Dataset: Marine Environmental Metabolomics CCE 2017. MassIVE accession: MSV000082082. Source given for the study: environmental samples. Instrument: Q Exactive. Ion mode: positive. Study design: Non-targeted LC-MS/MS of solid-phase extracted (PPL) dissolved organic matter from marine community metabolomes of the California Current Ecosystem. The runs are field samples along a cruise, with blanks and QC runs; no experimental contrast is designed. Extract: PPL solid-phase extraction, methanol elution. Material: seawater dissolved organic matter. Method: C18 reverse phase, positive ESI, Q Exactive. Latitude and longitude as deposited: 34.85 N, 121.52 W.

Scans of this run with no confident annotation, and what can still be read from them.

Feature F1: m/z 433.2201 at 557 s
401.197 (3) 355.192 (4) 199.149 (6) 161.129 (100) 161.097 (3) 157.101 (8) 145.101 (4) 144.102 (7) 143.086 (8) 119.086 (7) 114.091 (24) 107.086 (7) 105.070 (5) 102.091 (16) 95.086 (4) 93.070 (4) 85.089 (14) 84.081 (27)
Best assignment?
By mass alone: 161.129 C7H17N2O2+, 144.102 C7H14NO2+, 143.086 C11H11+, 119.086 C9H11+, 114.091 C6H12NO+, 107.086 C8H11+, 102.091 C5H12NO+, 84.081 C5H10N+. No confident formula. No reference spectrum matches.

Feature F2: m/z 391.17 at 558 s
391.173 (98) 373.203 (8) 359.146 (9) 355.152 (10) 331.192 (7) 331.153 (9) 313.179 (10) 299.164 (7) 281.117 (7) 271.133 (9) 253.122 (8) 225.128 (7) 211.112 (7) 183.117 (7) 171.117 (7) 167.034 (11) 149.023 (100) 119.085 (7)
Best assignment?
By mass alone: 171.117 C13H15+, 119.085 C9H11+. No confident formula. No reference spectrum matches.

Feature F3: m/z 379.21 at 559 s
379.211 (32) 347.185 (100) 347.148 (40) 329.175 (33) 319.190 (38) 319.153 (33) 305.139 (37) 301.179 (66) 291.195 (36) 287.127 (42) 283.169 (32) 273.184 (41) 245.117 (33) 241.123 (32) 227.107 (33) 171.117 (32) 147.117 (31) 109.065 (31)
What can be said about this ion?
By mass alone: 171.117 C13H15+, 147.117 C11H15+, 109.065 C7H9O+. No confident formula. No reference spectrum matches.

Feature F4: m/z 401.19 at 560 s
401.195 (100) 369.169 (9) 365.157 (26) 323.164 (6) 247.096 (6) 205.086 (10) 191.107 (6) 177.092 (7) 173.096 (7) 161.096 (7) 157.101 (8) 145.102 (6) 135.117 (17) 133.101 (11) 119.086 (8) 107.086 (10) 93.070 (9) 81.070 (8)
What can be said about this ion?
By mass alone: 135.117 C10H15+, 133.101 C10H13+, 119.086 C9H11+, 107.086 C8H11+, 93.070 C7H9+, 81.070 C6H9+. No confident formula. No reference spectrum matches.

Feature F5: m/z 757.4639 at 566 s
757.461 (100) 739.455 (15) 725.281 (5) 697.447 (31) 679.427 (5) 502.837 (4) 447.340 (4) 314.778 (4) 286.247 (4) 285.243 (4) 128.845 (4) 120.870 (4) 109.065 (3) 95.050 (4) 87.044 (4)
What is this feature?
By mass alone: 109.065 C7H9O+, 95.050 C6H7O+, 87.044 C4H7O2+. No confident formula. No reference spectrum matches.

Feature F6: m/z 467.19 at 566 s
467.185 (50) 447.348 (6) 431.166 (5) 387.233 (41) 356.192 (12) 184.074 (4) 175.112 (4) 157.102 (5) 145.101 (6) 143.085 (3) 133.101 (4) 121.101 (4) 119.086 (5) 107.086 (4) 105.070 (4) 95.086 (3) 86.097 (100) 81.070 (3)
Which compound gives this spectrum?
By mass alone: 119.086 C9H11+, 86.097 C5H12N+. No confident formula. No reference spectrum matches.

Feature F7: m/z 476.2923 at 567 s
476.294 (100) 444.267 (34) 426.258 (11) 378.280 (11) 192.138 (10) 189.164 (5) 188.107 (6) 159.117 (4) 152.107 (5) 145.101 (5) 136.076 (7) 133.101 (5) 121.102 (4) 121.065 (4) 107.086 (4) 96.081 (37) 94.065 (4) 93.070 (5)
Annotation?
By mass alone: 159.117 C12H15+, 152.107 C9H14NO+, 136.076 C8H10NO+, 133.101 C10H13+, 121.102 C9H13+, 121.065 C8H9O+, 107.086 C8H11+, 96.081 C6H10N+, 94.065 C6H8N+, 93.070 C7H9+. No confident formula. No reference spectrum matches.

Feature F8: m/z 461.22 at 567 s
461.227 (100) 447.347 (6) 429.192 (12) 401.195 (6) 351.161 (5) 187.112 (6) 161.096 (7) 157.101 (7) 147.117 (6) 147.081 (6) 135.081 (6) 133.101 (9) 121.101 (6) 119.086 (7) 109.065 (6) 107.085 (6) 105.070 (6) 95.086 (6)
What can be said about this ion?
By mass alone: 147.117 C11H15+, 135.081 C9H11O+, 133.101 C10H13+, 121.101 C9H13+, 119.086 C9H11+, 109.065 C7H9O+, 107.085 C8H11+, 105.070 C8H9+, 95.086 C7H11+. No confident formula. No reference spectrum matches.

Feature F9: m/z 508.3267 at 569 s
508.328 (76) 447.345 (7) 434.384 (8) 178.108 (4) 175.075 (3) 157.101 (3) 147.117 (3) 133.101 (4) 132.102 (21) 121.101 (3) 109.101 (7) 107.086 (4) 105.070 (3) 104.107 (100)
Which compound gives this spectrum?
By mass alone: 132.102 C6H14NO2+, 109.101 C8H13+, 104.107 C5H14NO+. No confident formula. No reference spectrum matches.

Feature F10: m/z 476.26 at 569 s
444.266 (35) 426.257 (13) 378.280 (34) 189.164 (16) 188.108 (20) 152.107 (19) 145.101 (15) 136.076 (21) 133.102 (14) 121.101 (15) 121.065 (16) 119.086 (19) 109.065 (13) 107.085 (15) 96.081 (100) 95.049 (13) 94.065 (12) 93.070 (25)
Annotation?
By mass alone: 152.107 C9H14NO+, 136.076 C8H10NO+, 133.102 C10H13+, 121.101 C9H13+, 121.065 C8H9O+, 119.086 C9H11+, 109.065 C7H9O+, 107.085 C8H11+, 96.081 C6H10N+, 95.049 C6H7O+, 94.065 C6H8N+, 93.070 C7H9+. No confident formula. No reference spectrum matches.

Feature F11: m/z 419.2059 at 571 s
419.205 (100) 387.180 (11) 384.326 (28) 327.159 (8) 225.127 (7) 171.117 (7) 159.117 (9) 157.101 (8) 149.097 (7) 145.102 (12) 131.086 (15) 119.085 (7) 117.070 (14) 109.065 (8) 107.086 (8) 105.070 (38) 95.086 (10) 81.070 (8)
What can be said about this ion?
By mass alone: 171.117 C13H15+, 159.117 C12H15+, 149.097 C10H13O+, 131.086 C10H11+, 119.085 C9H11+, 117.070 C9H9+, 109.065 C7H9O+, 107.086 C8H11+, 105.070 C8H9+, 95.086 C7H11+, 81.070 C6H9+. No confident formula. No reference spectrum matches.

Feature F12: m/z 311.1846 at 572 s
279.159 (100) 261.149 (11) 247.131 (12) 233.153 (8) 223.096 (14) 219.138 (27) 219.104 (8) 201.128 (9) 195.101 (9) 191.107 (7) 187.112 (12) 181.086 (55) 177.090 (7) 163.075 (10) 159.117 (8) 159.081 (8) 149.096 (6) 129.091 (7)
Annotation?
By mass alone: 159.117 C12H15+, 149.096 C10H13O+, 129.091 C7H13O2+. No confident formula. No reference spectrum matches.

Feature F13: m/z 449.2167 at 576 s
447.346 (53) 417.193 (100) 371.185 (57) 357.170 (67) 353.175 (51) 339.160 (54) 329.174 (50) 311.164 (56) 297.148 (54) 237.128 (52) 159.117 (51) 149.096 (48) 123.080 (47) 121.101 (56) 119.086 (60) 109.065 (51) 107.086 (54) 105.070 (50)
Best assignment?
By mass alone: 159.117 C12H15+, 149.096 C10H13O+, 123.080 C8H11O+, 121.101 C9H13+, 119.086 C9H11+, 109.065 C7H9O+, 107.086 C8H11+, 105.070 C8H9+. No confident formula. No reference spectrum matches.

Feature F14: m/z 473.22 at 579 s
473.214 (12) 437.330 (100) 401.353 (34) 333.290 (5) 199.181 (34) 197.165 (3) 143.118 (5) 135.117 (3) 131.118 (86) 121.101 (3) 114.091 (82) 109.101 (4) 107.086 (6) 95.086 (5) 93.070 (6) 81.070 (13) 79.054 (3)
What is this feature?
By mass alone: 143.118 C7H15N2O+, 131.118 C6H15N2O+, 114.091 C6H12NO+, 107.086 C8H11+, 93.070 C7H9+, 81.070 C6H9+. No confident formula. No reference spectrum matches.

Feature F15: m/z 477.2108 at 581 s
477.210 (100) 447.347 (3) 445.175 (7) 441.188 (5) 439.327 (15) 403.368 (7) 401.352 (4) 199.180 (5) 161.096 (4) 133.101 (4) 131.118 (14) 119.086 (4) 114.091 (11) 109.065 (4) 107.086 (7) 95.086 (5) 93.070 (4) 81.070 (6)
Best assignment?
By mass alone: 133.101 C10H13+, 131.118 C6H15N2O+, 119.086 C9H11+, 114.091 C6H12NO+, 109.065 C7H9O+, 107.086 C8H11+, 95.086 C7H11+, 93.070 C7H9+, 81.070 C6H9+. No confident formula. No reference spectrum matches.
